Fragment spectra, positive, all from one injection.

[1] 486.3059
(91.0546 999) [C7H7+] (119.0856 943) [C9H11+] (93.0702 783) [C7H9+] (67.0549 776) [C5H7+] (81.0704 653) [C6H9+] (81.0340 650) [C5H5O+] (269.1742 527) [C15H25O4+] (79.0547 429) [C6H7+] (451.2702 426) [C25H39O7+ (loss of H2O + NH3)] (137.0960 400) [C9H13O+] (95.0859 375) [C7H11+] (433.2595 339) [C25H37O6+ (loss of 2 H2O + NH3)] (257.1380 324) [C13H21O5+] (165.0907 306) [C10H13O2+] (107.0857 292) [C8H11+] (57.0343 260) [C3H5O+] (149.1325 233) [C11H17+] (69.0705 217) [C5H9+] (239.1271 217) [C13H19O4+] (83.0860 199) [C6H11+] (55.0550 195) [C4H7+] (109.1016 179) [C8H13+]
Result: Tentative composition C25H44NO8+. CE 27.5.

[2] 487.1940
(487.1937 999) [precursor] (133.0280 84) [C8H5O2+] (137.0595 51) [C8H9O2+] (107.0494 34) [C7H7O+] (81.0704 33) [C6H9+] (91.0547 32) [C7H7+] (134.9962 27) (55.0550 25) [C4H7+] (161.0599 25) [C10H9O2+] (95.0496 24) [C6H7O+] (105.0708 24) [C8H9+] (133.1018 22) [C10H13+]
Result: Tentative composition C24H32NaO9+. CE 27.5.

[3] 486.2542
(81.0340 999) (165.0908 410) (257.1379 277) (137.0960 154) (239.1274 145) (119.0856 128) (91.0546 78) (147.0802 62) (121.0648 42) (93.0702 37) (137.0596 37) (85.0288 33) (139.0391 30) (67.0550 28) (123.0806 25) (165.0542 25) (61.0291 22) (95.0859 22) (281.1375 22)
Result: Ranked ion formulas (unconfirmed): C20H40NO12+ (score 0.88, explains 92%). If right, neutral C20H36O12, [M+NH4]+. Under C20H40NO12+: assigned ions: 257.1379 C13H21O5+, 239.1274 C13H19O4+, 165.0908 C10H13O2+, 147.0802 C10H11O+, 137.0960 C9H13O+, 121.0648 C8H9O+, 119.0856 C9H11+, 91.0546 C7H7+, 81.0340 C5H5O+. CE 27.5.

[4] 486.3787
(201.1482 999) [C11H21O3+] (95.0858 900) [C7H11+] (81.0704 877) [C6H9+] (137.1323 402) [C10H17+] (83.0860 330) [C6H11+] (55.0550 255) [C4H7+] (67.0549 250) [C5H7+] (269.2102 235) [C16H29O3+] (147.1166 224) [C11H15+] (251.2000 218) [C16H27O2+] (79.0547 211) [C6H7+] (107.0858 207) [C8H11+] (69.0706 203) [C5H9+] (105.0702 181) [C8H9+] (71.0498 172) [C4H7O+] (109.1014 152) [C8H13+] (97.1014 150) [C7H13+] (93.0703 145) [C7H9+] (91.0544 144) [C7H7+] (451.3404 139) [C27H47O5+ (loss of H2O + NH3)] (121.1013 120) [C9H13+] (73.0654 98) [C4H9O+]
Result: Tentative composition C27H52NO6+. CE 27.5.

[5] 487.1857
(212.0737 999) [C10H14NO2S+] (87.0445 285) [C4H7O2+] (194.0632 223) [C10H12NOS+] (126.0371 216) [C6H8NS+] (166.0683 178) [C9H12NS+] (358.1425 136) [C15H24N3O5S+] (266.0840 115) (84.0449 82) [C4H6NO+] (238.0893 78) [C12H16NO2S+] (231.0432 55) [C8H11N2O4S+] (180.1016 48) [C10H14NO2+] (161.0832 46) [C8H9N4+] (132.0807 44) [C9H10N+] (177.0325 44) [C5H9N2O3S+] (255.1159 44) [C12H19N2O2S+] (487.1814 44) [precursor] (130.0498 42) [C5H8NO3+] (179.0939 40) (152.0526 39) (93.0577 37) (133.0884 36) (283.1104 33)
Result: Likely formula C20H30N4O8S ([M+H]+, ion C20H31N4O8S+). CE 27.5.

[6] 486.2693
(433.2214 999) [C24H33O7+ (loss of 2 H2O + NH3)] (81.0704 457) [C6H9+] (91.0546 397) [C7H7+] (415.2105 395) [C24H31O6+ (loss of H9NO3)] (67.0550 329) [C5H7+] (105.0701 328) [C8H9+] (93.0702 286) [C7H9+] (79.0548 274) [C6H7+] (397.1998 259) [C24H29O5+ (loss of H11NO4)] (119.0856 255) [C9H11+] (147.1168 245) [C11H15+] (95.0860 202) [C7H11+] (131.0854 195) [C10H11+] (121.1013 169) [C9H13+] (55.0551 166) [C4H7+] (55.0187 161) [C3H3O+] (69.0705 154) [C5H9+] (367.1885 153) (81.0340 147) [C5H5O+] (107.0857 143) [C8H11+] (133.1014 137) [C10H13+] (379.1898 122)
Result: Likely formula C24H36O9 ([M+NH4]+, ion C24H40NO9+). CE 27.5.

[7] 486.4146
(201.1482 999) [C11H21O3+] (63.0003 875) (87.0445 617) [C4H7O2+] (57.0706 439) [C4H9+] (95.0859 397) [C7H11+] (81.0703 327) [C6H9+] (107.0261 287) (71.0861 155) [C5H11+] (89.0603 155) (137.1324 142) [C10H17+] (97.1016 121) [C7H13+] (55.0551 115) [C4H7+] (69.0706 111) [C5H9+] (67.0549 102) [C5H7+] (147.1156 101) (450.4456 93) (186.9251 75) (70.9864 69)
Result: Tentative composition C28H56NO5+. CE 27.5.

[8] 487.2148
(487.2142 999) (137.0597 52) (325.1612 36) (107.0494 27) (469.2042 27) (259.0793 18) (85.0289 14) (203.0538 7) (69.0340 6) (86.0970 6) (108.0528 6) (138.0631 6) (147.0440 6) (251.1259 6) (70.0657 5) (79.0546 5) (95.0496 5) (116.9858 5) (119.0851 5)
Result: Losses from the precursor: H2O to 469.2042, C6H10O5 to 325.1612. Low-mass fragments fit 119.0851 C9H11+, 107.0494 C7H7O+, 95.0496 C6H7O+, 86.0970 C5H12N+, 85.0289 C4H5O2+, 79.0546 C6H7+, 70.0657 C4H8N+, 69.0340 C4H5O+. CE 27.5.

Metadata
Study organism: Cycas revoluta
Acquired on: Q Exactive
Project: Reference metabolome of Cycas revoluta, several tissues, redundant spectra removed
